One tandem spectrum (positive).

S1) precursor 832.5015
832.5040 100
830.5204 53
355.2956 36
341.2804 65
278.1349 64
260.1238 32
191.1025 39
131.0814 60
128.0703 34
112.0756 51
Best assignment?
[M+H]+ of C38H69N7O13; probably CCCCCCCCCCCCCC(=O)NC(CCCN(O)C(C)=O)C(=O)NC(CCCN(O)C(C)=O)C(=O)NC(CO)C(=O)NC(CCCN(O)C(C)=O)C(=O)O or a near isomer. Elutes at 11.4 min.
Chance of each structure for C38H69N7O13 [M+H]+: CCCCCCCCCCCCCC(=O)NC(CCCN(O)C(C)=O)C(=O)NC(CCCN(O)C(C)=O)C(=O)NC(CO)C(=O)NC(CCCN(O)C(C)=O)C(=O)O, p=77% | something else, p=23%
Fragment ions: m/z 112.0756 C6H10NO+ | m/z 128.0703 C6H10NO2+ | m/z 131.0814 C5H11N2O2+ | m/z 191.1025 C7H15N2O4+ | m/z 341.2804 C19H37N2O3+ | m/z 355.2956 C20H39N2O3+ | m/z 832.5040 C38H70N7O13+ precursor

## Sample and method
Organism: Vibrio
Instrument: impact II
Medium: agar
Strain: MCA32
Extract: Lyophilized
Project: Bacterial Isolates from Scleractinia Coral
